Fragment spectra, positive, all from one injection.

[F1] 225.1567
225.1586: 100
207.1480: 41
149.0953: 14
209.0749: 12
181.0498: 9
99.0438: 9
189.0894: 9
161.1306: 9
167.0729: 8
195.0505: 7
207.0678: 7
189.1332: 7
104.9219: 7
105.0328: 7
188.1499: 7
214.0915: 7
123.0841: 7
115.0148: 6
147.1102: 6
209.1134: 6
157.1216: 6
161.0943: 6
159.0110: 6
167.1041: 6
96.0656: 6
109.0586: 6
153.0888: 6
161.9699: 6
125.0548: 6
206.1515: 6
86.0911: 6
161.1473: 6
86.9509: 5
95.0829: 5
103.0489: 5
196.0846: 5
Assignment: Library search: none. No formula scored well. Small ions: 103.0489 C3H7N2O2+. Retention time: 2.5 min.

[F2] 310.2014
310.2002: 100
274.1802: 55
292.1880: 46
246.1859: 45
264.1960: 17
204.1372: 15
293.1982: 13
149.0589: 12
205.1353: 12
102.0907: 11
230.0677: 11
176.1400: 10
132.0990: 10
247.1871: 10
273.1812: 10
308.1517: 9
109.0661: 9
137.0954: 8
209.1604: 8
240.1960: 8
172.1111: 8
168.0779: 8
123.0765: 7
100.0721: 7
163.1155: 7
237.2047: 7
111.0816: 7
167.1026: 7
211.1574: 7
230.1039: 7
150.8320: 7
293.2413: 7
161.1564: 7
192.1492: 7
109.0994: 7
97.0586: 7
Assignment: Ion formula C17H28NO4+; adduct and structure open. Retention time: 3.3 min.

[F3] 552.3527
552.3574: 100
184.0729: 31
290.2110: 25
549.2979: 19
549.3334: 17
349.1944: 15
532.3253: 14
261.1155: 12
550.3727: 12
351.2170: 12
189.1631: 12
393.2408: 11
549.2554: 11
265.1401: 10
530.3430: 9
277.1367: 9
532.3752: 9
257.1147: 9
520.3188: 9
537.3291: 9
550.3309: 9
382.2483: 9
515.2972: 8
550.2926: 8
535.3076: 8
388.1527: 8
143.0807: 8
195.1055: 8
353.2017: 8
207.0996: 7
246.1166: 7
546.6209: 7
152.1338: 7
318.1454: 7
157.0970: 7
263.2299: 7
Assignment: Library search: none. No formula scored well. Small ions: 143.0807 C6H11N2O2+. Retention time: 4.6 min.

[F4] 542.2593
327.1600: 100
137.0593: 91 C8H9O2+
345.1700: 68 C20H25O5+
163.0733: 43
267.1541: 32
328.1595: 26 C12H26NO9+
346.1743: 23
181.0473: 20
268.1639: 19
203.1051: 19 C13H15O2+
189.0893: 18 C12H13O2+
363.1776: 18 C20H27O6+
297.1637: 17 C23H21+
220.1010: 16
295.1337: 16 C22H17N+•
176.0775: 16
133.0645: 15 C9H9O+
199.0650: 14
343.0991: 13 C15H19O9+
221.1146: 12
183.0567: 12
97.0018: 10
112.0896: 10
138.0770: 10
141.0902: 10 C8H13O2+
248.0786: 10
367.1780: 10
329.1578: 10 C16H25O7+
186.0997: 10
397.6875: 10
151.0773: 9
453.2444: 9 C24H37O8+ (loss of C2H3NO3)
129.0588: 9
131.0468: 9
219.1033: 9
255.0970: 9
Assignment: Ion formula C26H40NO11+; adduct and structure open. Retention time: 3.0 min.

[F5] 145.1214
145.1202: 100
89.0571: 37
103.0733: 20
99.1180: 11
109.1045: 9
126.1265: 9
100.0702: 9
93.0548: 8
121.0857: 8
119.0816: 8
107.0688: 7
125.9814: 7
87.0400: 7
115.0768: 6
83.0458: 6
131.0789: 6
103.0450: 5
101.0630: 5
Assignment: Ion formula C8H17O2+; adduct and structure open. A better scan would help confirm this. Retention time: 4.6 min.

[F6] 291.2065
170.1162: 100 C9H16NO2+
178.0847: 80 C10H12NO2+
291.2068: 41 C17H27N2O2+ precursor
171.1194: 33
160.0770: 25
210.1492: 20 C12H20NO2+ (loss of C5H7N)
152.1103: 19
255.1626: 15
123.1152: 11
274.1771: 11
132.0388: 9
221.0907: 9
281.1251: 9
157.1217: 9 C9H17O2+
110.0575: 9
150.0931: 9
111.9907: 8
278.1633: 8
125.0966: 8 C8H13O+
179.0878: 8
246.1896: 8
124.1120: 8 C8H14N+
184.0742: 8
242.1997: 8
255.8215: 8
98.0580: 7
273.1962: 7 C17H25N2O+ (loss of H2O)
151.0764: 7
212.0809: 7
85.0669: 7
220.0899: 7
194.1190: 7
212.1519: 7
125.1550: 7
164.1454: 7
138.0888: 7
Assignment: C17H27N2O2+; most likely C17H26N2O2 as [M+H]+. No structure assigned. Retention time: 3.2 min.

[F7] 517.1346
163.0388: 100 C9H7O3+
499.1273: 14
307.1538: 13
164.0415: 10
515.3028: 9
337.0957: 8
249.1121: 7 C14H17O4+
135.0415: 7
165.0441: 7
398.2273: 6
237.1499: 6
209.1500: 6
514.3185: 5
515.1871: 5
321.1328: 5 C17H21O6+
381.1082: 5
330.1483: 5
287.1648: 5
197.1161: 4 C11H17O3+
107.0894: 4
184.1175: 4
177.1195: 4
348.1207: 4
444.2422: 4
213.0838: 4
99.0388: 4
206.1366: 4
218.1148: 4
375.1747: 4
461.2571: 4
506.2958: 4
157.8927: 4
319.1940: 4
301.1437: 4 C18H21O4+
461.2727: 4
205.0906: 4
Assignment: [M+H]+ of C25H24O12; a weak lead is Cynarin, O=C(C=Cc1ccc(O)c(O)c1)OC1CC(OC(=O)C=Cc2ccc(O)c(O)c2)(C(=O)O)CC(O)C1O or something close to it. Retention time: 3.2 min.
Ranked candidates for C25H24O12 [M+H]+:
23% Isochlorogenic acid A, O=C(C=Cc1ccc(O)c(O)c1)OC1CC(O)(C(=O)O)CC(OC(=O)C=Cc2ccc(O)c(O)c2)C1O
10% 3,4-di-O-caffeoylquinic acid, O=C(C=Cc1ccc(O)c(O)c1)OC1CC(O)(C(=O)O)CC(O)C1OC(=O)C=Cc1ccc(O)c(O)c1
7% Cynarin, O=C(C=Cc1ccc(O)c(O)c1)OC1CC(OC(=O)C=Cc2ccc(O)c(O)c2)(C(=O)O)CC(O)C1O
3% O=C(C=Cc1ccc(O)c(O)c1)OC1CCC(OC(=O)C=Cc2ccc(O)c(O)c2)(C(=O)O)C(O)C1O
57% something else

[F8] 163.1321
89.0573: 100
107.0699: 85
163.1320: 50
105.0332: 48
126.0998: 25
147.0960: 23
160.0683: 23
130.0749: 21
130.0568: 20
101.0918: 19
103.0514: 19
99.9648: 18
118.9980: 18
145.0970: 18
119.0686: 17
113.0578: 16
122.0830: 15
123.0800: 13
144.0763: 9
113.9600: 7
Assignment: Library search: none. No formula scored well. Mass differences fit C4H8 to 107.0699. Small ions: 107.0699 C4H11O3+. Retention time: 3.0 min.

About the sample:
Source: Homo sapiens
Mass spectrometer: maXis
Preparation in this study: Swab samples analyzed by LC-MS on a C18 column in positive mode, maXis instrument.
Material: swab, mouth
Method: C18 column, positive mode, maXis
Title: Surferbiome London
